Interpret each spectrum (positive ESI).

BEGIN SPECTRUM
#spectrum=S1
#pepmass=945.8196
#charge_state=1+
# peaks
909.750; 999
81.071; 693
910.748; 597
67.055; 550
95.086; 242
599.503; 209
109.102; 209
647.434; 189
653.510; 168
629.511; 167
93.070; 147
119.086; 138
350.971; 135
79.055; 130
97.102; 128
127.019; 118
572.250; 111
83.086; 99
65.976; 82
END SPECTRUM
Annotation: Best ion formula, uncertain: C58H109N2O7+. Another ion of the same compound would help confirm this. Confidence 0.81. Eluted at 752 s.
Peak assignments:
- m/z 653.510 C37H69N2O7+
- m/z 629.511 C35H69N2O7+
- m/z 119.086 C9H11+
- m/z 109.102 C8H13+
- m/z 97.102 C7H13+
- m/z 95.086 C7H11+
- m/z 93.070 C7H9+
- m/z 83.086 C6H11+
- m/z 81.071 C6H9+
- m/z 79.055 C6H7+
- m/z 67.055 C5H7+

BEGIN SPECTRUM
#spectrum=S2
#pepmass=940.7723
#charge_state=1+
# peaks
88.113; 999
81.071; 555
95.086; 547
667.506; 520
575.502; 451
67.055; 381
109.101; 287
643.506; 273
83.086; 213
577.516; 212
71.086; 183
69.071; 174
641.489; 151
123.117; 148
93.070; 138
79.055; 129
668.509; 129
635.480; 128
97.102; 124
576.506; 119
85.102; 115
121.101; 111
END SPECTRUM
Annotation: By mass alone: 123.117 C9H15+, 121.101 C9H13+, 109.101 C8H13+, 97.102 C7H13+, 95.086 C7H11+, 93.070 C7H9+, 88.113 C5H14N+, 85.102 C6H13+, 83.086 C6H11+, 81.071 C6H9+, 79.055 C6H7+, 71.086 C5H11+, 69.071 C5H9+, 67.055 C5H7+. Eluted at 752 s.

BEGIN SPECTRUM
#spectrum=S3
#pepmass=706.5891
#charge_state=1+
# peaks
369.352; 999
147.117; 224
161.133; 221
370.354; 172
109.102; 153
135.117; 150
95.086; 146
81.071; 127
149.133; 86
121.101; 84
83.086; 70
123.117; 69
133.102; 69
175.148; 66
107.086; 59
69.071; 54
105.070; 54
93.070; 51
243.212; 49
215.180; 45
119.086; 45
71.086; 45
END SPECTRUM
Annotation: By mass alone: 149.133 C11H17+, 147.117 C11H15+, 135.117 C10H15+, 133.102 C10H13+, 123.117 C9H15+, 121.101 C9H13+, 109.102 C8H13+, 107.086 C8H11+, 105.070 C8H9+, 95.086 C7H11+, 93.070 C7H9+, 83.086 C6H11+, 81.071 C6H9+, 69.071 C5H9+. Formula candidates: C50H76NO+ (94% of fragment height). Eluted at 752 s.

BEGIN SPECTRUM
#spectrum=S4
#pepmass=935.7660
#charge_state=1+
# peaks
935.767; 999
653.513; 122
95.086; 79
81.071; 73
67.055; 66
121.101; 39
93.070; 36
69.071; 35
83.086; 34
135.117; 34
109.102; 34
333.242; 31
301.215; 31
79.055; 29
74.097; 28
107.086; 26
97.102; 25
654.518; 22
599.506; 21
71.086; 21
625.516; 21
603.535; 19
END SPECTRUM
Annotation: Best ion formula, uncertain: C58H104NaO7+. Confidence 0.74. Eluted at 753 s.
Peak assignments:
- m/z 935.767 C58H104NaO7+ (precursor)
- m/z 625.516 C39H70NaO4+
- m/z 135.117 C10H15+
- m/z 121.101 C9H13+
- m/z 109.102 C8H13+
- m/z 107.086 C8H11+
- m/z 97.102 C7H13+
- m/z 95.086 C7H11+
- m/z 93.070 C7H9+
- m/z 83.086 C6H11+
- m/z 81.071 C6H9+
- m/z 79.055 C6H7+
- m/z 71.086 C5H11+
- m/z 69.071 C5H9+
- m/z 67.055 C5H7+

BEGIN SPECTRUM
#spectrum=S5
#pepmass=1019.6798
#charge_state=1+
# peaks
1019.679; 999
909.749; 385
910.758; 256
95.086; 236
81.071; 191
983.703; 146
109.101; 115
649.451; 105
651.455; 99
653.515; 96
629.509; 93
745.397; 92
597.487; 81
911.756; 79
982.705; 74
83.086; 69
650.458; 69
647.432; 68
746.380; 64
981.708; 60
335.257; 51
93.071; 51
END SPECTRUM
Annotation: By mass alone: 109.101 C8H13+, 95.086 C7H11+, 93.071 C7H9+, 83.086 C6H11+, 81.071 C6H9+. Eluted at 753 s.

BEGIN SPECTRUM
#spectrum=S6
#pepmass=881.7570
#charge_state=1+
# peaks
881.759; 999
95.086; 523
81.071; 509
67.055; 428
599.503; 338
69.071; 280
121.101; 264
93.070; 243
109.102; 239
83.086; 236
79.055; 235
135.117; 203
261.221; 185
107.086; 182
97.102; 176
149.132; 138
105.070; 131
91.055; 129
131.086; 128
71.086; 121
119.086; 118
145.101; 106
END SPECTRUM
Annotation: By mass alone: 135.117 C10H15+, 131.086 C10H11+, 121.101 C9H13+, 119.086 C9H11+, 109.102 C8H13+, 107.086 C8H11+, 105.070 C8H9+, 97.102 C7H13+, 95.086 C7H11+, 93.070 C7H9+, 91.055 C7H7+, 83.086 C6H11+, 81.071 C6H9+, 79.055 C6H7+, 71.086 C5H11+, 69.071 C5H9+, 67.055 C5H7+. Eluted at 753 s.

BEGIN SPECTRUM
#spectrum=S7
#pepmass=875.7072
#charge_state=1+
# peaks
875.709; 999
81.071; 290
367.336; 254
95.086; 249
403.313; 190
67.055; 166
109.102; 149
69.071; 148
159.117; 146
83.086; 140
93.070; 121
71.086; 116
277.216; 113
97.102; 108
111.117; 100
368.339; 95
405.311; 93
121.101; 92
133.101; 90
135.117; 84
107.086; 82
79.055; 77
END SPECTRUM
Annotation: Ion C55H96NaO6+, likely [M+Na]+ of C55H96O6; structure open. This scan alone may not settle the call. Confidence 0.85. Eluted at 753 s.
Peak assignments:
- m/z 875.709 C55H96NaO6+ (precursor)
- m/z 159.117 C12H15+
- m/z 135.117 C10H15+
- m/z 133.101 C10H13+
- m/z 121.101 C9H13+
- m/z 111.117 C8H15+
- m/z 109.102 C8H13+
- m/z 107.086 C8H11+
- m/z 97.102 C7H13+
- m/z 95.086 C7H11+
- m/z 93.070 C7H9+
- m/z 83.086 C6H11+
- m/z 81.071 C6H9+
- m/z 79.055 C6H7+
- m/z 71.086 C5H11+
- m/z 69.071 C5H9+
- m/z 67.055 C5H7+

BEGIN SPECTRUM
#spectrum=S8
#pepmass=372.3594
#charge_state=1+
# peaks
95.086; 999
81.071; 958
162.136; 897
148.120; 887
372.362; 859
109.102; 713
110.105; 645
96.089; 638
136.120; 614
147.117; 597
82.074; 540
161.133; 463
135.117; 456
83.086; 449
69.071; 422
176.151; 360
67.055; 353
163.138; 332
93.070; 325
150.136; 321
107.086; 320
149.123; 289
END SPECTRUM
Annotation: By mass alone: 161.133 C12H17+, 147.117 C11H15+, 135.117 C10H15+, 109.102 C8H13+, 107.086 C8H11+, 95.086 C7H11+, 93.070 C7H9+, 83.086 C6H11+, 81.071 C6H9+, 69.071 C5H9+, 67.055 C5H7+. Eluted at 754 s.

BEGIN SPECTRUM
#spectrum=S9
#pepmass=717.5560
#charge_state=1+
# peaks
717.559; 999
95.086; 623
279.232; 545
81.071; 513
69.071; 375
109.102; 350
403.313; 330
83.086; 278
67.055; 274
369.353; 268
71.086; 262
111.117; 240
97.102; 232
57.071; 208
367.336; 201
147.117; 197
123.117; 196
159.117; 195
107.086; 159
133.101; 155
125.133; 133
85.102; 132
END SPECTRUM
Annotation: By mass alone: 147.117 C11H15+, 133.101 C10H13+, 125.133 C9H17+, 123.117 C9H15+, 111.117 C8H15+, 109.102 C8H13+, 107.086 C8H11+, 97.102 C7H13+, 95.086 C7H11+, 85.102 C6H13+, 83.086 C6H11+, 81.071 C6H9+, 71.086 C5H11+, 69.071 C5H9+, 67.055 C5H7+, 57.071 C4H9+. Formula candidates: C44H78O5P+ (100% of fragment height). Eluted at 754 s.

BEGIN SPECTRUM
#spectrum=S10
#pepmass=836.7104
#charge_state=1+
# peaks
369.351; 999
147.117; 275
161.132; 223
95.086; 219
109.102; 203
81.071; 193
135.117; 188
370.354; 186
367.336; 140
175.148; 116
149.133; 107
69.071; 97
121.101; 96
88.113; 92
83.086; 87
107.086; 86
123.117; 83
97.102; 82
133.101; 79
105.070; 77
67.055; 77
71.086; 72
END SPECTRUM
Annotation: By mass alone: 149.133 C11H17+, 135.117 C10H15+, 133.101 C10H13+, 123.117 C9H15+, 121.101 C9H13+, 109.102 C8H13+, 107.086 C8H11+, 105.070 C8H9+, 97.102 C7H13+, 95.086 C7H11+, 88.113 C5H14N+, 83.086 C6H11+, 81.071 C6H9+, 71.086 C5H11+, 69.071 C5H9+, 67.055 C5H7+. Eluted at 754 s.

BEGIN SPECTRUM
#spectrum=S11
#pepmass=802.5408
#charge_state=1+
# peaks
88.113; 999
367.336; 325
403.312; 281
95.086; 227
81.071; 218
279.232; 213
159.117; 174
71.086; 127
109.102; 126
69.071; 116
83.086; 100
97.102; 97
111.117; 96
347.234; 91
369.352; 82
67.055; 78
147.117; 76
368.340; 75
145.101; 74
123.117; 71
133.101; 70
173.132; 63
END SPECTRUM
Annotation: By mass alone: 133.101 C10H13+, 123.117 C9H15+, 111.117 C8H15+, 109.102 C8H13+, 97.102 C7H13+, 95.086 C7H11+, 88.113 C5H14N+, 83.086 C6H11+, 81.071 C6H9+, 71.086 C5H11+, 69.071 C5H9+, 67.055 C5H7+. Eluted at 755 s.

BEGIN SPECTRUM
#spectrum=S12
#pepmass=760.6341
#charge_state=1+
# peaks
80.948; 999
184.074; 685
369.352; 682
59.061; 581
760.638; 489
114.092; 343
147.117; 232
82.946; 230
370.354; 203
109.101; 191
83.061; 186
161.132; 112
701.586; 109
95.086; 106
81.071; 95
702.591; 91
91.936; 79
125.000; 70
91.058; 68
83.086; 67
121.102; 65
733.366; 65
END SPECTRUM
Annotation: By mass alone: 121.102 C9H13+, 109.101 C8H13+, 95.086 C7H11+, 83.086 C6H11+, 83.061 C4H7N2+, 81.071 C6H9+, 59.061 C2H7N2+. Eluted at 755 s.

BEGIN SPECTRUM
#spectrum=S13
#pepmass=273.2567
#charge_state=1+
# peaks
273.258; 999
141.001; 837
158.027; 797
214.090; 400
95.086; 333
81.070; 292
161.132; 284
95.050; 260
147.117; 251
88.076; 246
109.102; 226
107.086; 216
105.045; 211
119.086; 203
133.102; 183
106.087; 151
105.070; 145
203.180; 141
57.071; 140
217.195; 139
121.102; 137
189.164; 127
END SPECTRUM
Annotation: Mass differences fit C4H8 to 217.195. By mass alone: 147.117 C11H15+, 133.102 C10H13+, 121.102 C9H13+, 119.086 C9H11+, 109.102 C8H13+, 107.086 C8H11+, 105.070 C8H9+, 95.086 C7H11+, 81.070 C6H9+, 57.071 C4H9+. Eluted at 756 s.

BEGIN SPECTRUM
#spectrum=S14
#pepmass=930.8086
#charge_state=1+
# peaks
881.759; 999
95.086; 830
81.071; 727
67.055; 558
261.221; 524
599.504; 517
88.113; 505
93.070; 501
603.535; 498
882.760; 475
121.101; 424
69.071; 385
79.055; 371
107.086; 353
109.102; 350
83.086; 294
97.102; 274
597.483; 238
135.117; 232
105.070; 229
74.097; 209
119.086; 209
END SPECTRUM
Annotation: Best ion formula, uncertain: C58H108NO7+. Confidence 0.71. Eluted at 758 s.
Peak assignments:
- m/z 881.759 C57H101O6+ (CH7NO lost)
- m/z 603.535 C39H71O4+
- m/z 599.504 C39H67O4+
- m/z 261.221 C18H29O+
- m/z 135.117 C10H15+
- m/z 121.101 C9H13+
- m/z 119.086 C9H11+
- m/z 109.102 C8H13+
- m/z 107.086 C8H11+
- m/z 105.070 C8H9+
- m/z 97.102 C7H13+
- m/z 95.086 C7H11+
- m/z 93.070 C7H9+
- m/z 83.086 C6H11+
- m/z 81.071 C6H9+
- m/z 79.055 C6H7+
- m/z 69.071 C5H9+
- m/z 67.055 C5H7+

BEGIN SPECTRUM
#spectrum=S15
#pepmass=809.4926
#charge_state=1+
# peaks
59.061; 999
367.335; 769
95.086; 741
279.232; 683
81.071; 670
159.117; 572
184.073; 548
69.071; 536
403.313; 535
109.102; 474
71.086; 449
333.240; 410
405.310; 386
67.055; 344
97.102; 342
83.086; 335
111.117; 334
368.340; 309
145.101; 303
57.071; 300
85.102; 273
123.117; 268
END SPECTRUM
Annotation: By mass alone: 159.117 C12H15+, 123.117 C9H15+, 111.117 C8H15+, 109.102 C8H13+, 97.102 C7H13+, 95.086 C7H11+, 85.102 C6H13+, 83.086 C6H11+, 81.071 C6H9+, 71.086 C5H11+, 69.071 C5H9+, 67.055 C5H7+, 59.061 C2H7N2+, 57.071 C4H9+. Eluted at 758 s.

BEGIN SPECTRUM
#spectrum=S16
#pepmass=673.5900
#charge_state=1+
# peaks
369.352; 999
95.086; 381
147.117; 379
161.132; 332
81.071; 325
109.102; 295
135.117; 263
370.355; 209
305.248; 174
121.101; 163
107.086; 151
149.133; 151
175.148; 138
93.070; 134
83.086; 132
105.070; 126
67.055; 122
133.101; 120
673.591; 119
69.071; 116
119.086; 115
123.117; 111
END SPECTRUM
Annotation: Likely the lipid CE 20:4 (C47H76O2, [M+H]+). Confidence 0.83. Eluted at 758 s.
Peak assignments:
- m/z 673.591 C47H77O2+ (precursor)
- m/z 369.352 C27H45+
- m/z 305.248 C20H33O2+
- m/z 175.148 C13H19+
- m/z 161.132 C12H17+
- m/z 149.133 C11H17+
- m/z 147.117 C11H15+
- m/z 135.117 C10H15+
- m/z 133.101 C10H13+
- m/z 123.117 C9H15+
- m/z 121.101 C9H13+
- m/z 119.086 C9H11+
- m/z 109.102 C8H13+
- m/z 107.086 C8H11+
- m/z 105.070 C8H9+
- m/z 95.086 C7H11+
- m/z 93.070 C7H9+
- m/z 83.086 C6H11+
- m/z 81.071 C6H9+
- m/z 69.071 C5H9+
- m/z 67.055 C5H7+

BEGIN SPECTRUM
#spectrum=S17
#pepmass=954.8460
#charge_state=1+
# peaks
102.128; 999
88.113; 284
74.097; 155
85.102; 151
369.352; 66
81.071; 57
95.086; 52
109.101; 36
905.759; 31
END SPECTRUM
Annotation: Best ion formula, uncertain: C61H112NO6+. Confidence 0.77. Eluted at 759 s.
Peak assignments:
- m/z 369.352 C27H45+
- m/z 95.086 C7H11+
- m/z 85.102 C6H13+
- m/z 81.071 C6H9+

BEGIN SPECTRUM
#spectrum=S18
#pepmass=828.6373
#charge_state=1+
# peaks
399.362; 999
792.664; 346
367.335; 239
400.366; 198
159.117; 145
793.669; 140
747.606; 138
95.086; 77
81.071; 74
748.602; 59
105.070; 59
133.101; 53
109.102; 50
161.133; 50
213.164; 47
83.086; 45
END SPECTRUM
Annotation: Mass differences fit HCl to 792.664. By mass alone: 133.101 C10H13+, 109.102 C8H13+, 105.070 C8H9+, 95.086 C7H11+, 81.071 C6H9+. Eluted at 760 s.

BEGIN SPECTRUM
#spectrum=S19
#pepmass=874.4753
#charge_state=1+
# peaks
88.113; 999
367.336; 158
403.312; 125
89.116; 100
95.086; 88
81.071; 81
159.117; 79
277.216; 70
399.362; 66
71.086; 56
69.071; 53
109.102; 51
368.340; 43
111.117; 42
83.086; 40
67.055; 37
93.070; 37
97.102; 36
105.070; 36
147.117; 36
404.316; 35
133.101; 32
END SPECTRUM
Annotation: By mass alone: 109.102 C8H13+, 95.086 C7H11+, 88.113 C5H14N+, 81.071 C6H9+, 71.086 C5H11+, 69.071 C5H9+. Eluted at 760 s.

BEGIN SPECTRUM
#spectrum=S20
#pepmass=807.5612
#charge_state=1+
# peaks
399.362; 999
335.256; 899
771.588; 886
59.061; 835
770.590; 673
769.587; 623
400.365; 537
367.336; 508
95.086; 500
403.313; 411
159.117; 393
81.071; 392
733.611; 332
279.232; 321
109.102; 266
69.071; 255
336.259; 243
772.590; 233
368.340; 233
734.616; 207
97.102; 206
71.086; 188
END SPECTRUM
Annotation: Mass differences fit HCl to 771.588. By mass alone: 159.117 C12H15+, 109.102 C8H13+, 97.102 C7H13+, 95.086 C7H11+, 81.071 C6H9+, 71.086 C5H11+, 69.071 C5H9+, 59.061 C2H7N2+. Eluted at 760 s.

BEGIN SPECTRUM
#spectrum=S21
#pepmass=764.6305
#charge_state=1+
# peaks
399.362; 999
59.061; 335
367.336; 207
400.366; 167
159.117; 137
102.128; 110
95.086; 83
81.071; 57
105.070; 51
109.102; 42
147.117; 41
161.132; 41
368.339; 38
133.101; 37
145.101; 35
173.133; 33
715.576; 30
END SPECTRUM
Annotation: By mass alone: 105.070 C8H9+, 102.128 C6H16N+, 95.086 C7H11+, 81.071 C6H9+, 59.061 C2H7N2+. Eluted at 760 s.

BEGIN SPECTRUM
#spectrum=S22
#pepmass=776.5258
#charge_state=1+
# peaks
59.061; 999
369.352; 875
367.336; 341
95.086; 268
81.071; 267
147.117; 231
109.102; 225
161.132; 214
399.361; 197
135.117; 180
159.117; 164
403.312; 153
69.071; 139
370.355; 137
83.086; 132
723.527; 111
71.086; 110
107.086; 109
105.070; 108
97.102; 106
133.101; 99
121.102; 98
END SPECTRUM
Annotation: By mass alone: 159.117 C12H15+, 147.117 C11H15+, 135.117 C10H15+, 133.101 C10H13+, 121.102 C9H13+, 109.102 C8H13+, 107.086 C8H11+, 105.070 C8H9+, 97.102 C7H13+, 95.086 C7H11+, 83.086 C6H11+, 81.071 C6H9+, 71.086 C5H11+, 69.071 C5H9+, 59.061 C2H7N2+. Eluted at 760 s.

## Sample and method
Organism or sample type: Homo sapiens
Run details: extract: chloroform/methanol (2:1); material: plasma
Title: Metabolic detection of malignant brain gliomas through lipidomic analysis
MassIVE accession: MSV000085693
